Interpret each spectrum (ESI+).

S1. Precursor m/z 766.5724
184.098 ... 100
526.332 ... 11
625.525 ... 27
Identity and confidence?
Tentative composition C44H81NO7P+. It comes off at 1180 s.

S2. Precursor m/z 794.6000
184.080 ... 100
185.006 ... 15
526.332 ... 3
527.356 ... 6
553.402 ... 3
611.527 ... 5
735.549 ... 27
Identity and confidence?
Tentative composition C46H85NO7P+. A better scan would help confirm this. It comes off at 1192 s.

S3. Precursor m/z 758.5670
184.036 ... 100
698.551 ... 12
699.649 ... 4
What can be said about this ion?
Likely formula C42H80NO8P ([M+H]+, ion C42H81NO8P+). Estimated probability 0.70. It comes off at 1197 s.
Peaks: 184.036: C4H11NO5P+

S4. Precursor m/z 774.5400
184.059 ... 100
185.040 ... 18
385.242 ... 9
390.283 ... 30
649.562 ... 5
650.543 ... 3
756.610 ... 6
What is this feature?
Tentative composition C45H77NO7P+. A better scan would help confirm this. It comes off at 1197 s.

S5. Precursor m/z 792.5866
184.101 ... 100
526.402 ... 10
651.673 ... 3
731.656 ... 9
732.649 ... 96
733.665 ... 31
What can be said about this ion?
Tentative composition C46H83NO7P+. A better scan would help confirm this. Some main peaks are unassigned, so the spectrum may be mixed. It comes off at 1198 s.

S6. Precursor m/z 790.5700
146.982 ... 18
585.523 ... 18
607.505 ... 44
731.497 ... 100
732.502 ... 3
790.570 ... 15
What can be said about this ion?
Likely formula C44H82NO7P ([M+Na]+, ion C44H82NNaO7P+). Class: Glycerophospholipids. Estimated probability 0.77. It comes off at 1201 s.
Peaks: 146.982: C2H5NaO4P+; 731.497: C41H73NaO7P+ (loss of C3H9N); 790.570: C44H82NNaO7P+ precursor

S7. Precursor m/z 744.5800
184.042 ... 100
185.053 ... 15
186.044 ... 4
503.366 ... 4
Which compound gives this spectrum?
Tentative composition C42H81NO7P+. The selected precursor is its M+2 isotope peak. It comes off at 1208 s.

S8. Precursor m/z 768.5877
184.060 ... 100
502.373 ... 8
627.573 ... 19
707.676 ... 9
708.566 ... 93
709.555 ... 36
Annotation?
Tentative composition C44H83NO7P+. A better scan would help confirm this. Estimated probability 0.77. It comes off at 1219 s.
Peaks: 184.060: C8H10NO4+; 708.566: C42H79NO5P+ (loss of C2H4O2); 709.555: C42H78O6P+ (loss of C2H5NO)

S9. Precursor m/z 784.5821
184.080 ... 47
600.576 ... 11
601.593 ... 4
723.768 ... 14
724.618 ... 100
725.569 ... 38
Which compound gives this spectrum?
Tentative composition C44H83NO8P+. A better scan would help confirm this. It comes off at 1219 s.

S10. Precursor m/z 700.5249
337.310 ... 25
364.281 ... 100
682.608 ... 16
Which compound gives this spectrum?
Tentative composition C39H75NO7P+. A better scan would help confirm this. It comes off at 1233 s.

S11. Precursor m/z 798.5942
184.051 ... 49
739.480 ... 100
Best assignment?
Tentative composition C45H85NO8P+. A better scan would help confirm this. Some main peaks are unassigned, so the spectrum may be mixed. It comes off at 1233 s.

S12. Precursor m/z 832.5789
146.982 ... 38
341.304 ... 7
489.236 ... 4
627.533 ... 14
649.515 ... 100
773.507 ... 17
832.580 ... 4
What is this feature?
Tentatively the lipid PC 38:4 (C46H84NO8P, [M+Na]+). Estimated probability 0.50. It comes off at 1244 s.
Peaks: 146.982: C2H5NaO4P+; 341.304: C21H41O3+; 489.236: C25H39NaO6P+; 773.507: C43H75NaO8P+ (loss of C3H9N); 832.580: C46H84NNaO8P+ precursor

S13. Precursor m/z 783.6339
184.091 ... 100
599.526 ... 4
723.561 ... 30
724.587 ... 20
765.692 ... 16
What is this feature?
Composition C45H88N2O6P+; not identified further. A better scan would help confirm this. Some main peaks are unassigned, so the spectrum may be mixed. It comes off at 1248 s.

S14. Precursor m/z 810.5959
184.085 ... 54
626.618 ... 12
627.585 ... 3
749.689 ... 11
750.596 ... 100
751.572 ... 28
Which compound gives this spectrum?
Tentative composition C46H85NO8P+. It comes off at 1254 s.

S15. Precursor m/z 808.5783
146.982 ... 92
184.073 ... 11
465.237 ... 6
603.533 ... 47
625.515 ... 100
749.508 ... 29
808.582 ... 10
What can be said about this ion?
Likely formula C44H84NO8P ([M+Na]+, ion C44H84NNaO8P+). Class: Glycerophospholipids. Estimated probability 0.70. It comes off at 1264 s.
Peaks: 146.982: C2H5NaO4P+; 465.237: C23H39NaO6P+; 749.508: C41H75NaO8P+ (loss of C3H9N); 808.582: C44H84NNaO8P+ precursor

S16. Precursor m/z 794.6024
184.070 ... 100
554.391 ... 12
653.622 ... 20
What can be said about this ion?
Tentative composition C46H85NO7P+. It comes off at 1265 s.

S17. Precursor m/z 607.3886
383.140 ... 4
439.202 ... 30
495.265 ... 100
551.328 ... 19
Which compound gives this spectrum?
Likely formula C38H55O4P ([M+H]+, ion C38H56O4P+). Estimated probability 0.88. It comes off at 1274 s.
Possible structures for C38H55O4P [M+H]+ (probability): CC(C)(C)c1ccc(OP(=O)(Oc2ccc(C(C)(C)C)cc2C(C)(C)C)Oc2ccc(C(C)(C)C)cc2C(C)(C)C)cc1 (in silico): 0.16; (2-tert-butylphenyl) bis(2,4-ditert-butylphenyl) phosphate, CC(C)(C)c1ccc(OP(=O)(Oc2ccccc2C(C)(C)C)Oc2ccc(C(C)(C)C)cc2C(C)(C)C)c(C(C)(C)C)c1: 0.04; other: 0.80
Peaks: 439.202: C26H32O4P+ (loss of C12H24); 495.265: C30H40O4P+ (loss of C8H16); 551.328: C34H48O4P+ (loss of C4H8)

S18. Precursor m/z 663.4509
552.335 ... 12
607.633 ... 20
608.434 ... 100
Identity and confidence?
Likely Tris(2,4-di-tert-butylphenyl)phosphate, CC(C)(C)c1ccc(OP(=O)(Oc2ccc(C(C)(C)C)cc2C(C)(C)C)Oc2ccc(C(C)(C)C)cc2C(C)(C)C)c(C(C)(C)C)c1 (C42H63O4P, [M+H]+). A better scan would help confirm this. Estimated probability 0.77. It comes off at 1281 s.
Possible structures for C42H63O4P [M+H]+ (probability): Tris(2,4-di-tert-butylphenyl)phosphate, CC(C)(C)c1ccc(OP(=O)(Oc2ccc(C(C)(C)C)cc2C(C)(C)C)Oc2ccc(C(C)(C)C)cc2C(C)(C)C)c(C(C)(C)C)c1: 0.77; other: 0.23
Peaks: 552.335: C34H49O4P+•; 608.434: C39H61O3P+•

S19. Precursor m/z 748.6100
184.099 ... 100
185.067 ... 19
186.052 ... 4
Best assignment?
Tentative composition C42H85NO7P+. The selected precursor is its M+2 isotope peak. It comes off at 1295 s.

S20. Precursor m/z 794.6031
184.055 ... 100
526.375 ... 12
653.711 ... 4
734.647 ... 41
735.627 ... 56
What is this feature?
Tentative composition C46H85NO7P+. A better scan would help confirm this. Some main peaks are unassigned, so the spectrum may be mixed. It comes off at 1299 s.

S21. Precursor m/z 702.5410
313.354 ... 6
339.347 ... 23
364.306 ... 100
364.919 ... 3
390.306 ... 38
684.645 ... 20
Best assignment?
Composition C39H77NO7P+; not identified further. A better scan would help confirm this. It comes off at 1307 s.

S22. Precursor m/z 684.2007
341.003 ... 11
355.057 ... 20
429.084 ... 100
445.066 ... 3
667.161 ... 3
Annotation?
Reads as siloxane background ion. A better scan would help confirm this. Estimated probability 0.93. It comes off at 1308 s.

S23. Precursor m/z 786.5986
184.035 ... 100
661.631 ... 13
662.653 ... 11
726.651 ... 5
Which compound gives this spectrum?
Composition C44H85NO8P+; not identified further. A better scan would help confirm this. It comes off at 1311 s.

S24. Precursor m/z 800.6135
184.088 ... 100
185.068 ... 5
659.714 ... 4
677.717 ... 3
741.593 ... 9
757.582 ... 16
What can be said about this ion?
Tentative composition C45H87NO8P+. It comes off at 1313 s.

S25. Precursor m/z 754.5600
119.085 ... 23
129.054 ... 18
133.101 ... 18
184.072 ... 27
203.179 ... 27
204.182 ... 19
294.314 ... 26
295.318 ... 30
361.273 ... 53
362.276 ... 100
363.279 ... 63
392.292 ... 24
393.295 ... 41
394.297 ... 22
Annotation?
Small ions: 133.101 C10H13+, 129.054 C6H9O3+, 119.085 C9H11+. No formula scored well. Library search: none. It comes off at 1315 s.

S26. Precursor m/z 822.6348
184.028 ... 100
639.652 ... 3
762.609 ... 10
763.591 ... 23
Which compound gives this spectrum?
Tentative composition C48H89NO7P+. A better scan would help confirm this. Estimated probability 0.89. It comes off at 1315 s.
Peaks: 184.028: C8H9O3P+•

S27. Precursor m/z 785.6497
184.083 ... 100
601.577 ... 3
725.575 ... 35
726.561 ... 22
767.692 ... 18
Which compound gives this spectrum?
Likely formula C45H89N2O6P ([M+H]+, ion C45H90N2O6P+). Class: Sphingolipids. A better scan would help confirm this. Estimated probability 0.82. It comes off at 1319 s.
Peaks: 184.083: C8H12N2O3+•

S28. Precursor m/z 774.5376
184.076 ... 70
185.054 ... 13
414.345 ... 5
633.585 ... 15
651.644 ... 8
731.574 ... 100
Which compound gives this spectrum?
Tentative composition C43H78NNaO7P+. A better scan would help confirm this. It comes off at 1320 s.

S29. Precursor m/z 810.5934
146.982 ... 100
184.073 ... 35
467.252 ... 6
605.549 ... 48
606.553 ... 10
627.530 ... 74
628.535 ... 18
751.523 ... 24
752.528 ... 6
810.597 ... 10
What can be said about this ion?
Tentative composition C44H86NNaO8P+. A better scan would help confirm this. Estimated probability 0.90. It comes off at 1324 s.
Peaks: 146.982: C2H5NaO4P+; 467.252: C23H41NaO6P+; 627.530: C39H72NaO4+ (loss of C5H14NO4P); 751.523: C41H77NaO8P+ (loss of C3H9N); 810.597: C44H86NNaO8P+ precursor

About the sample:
Organism or sample type: Homo sapiens
Instrument: LTQ Velos ETD
Material: blood plasma
Method: LC-MS/MS lipidomics, positive mode
Dataset: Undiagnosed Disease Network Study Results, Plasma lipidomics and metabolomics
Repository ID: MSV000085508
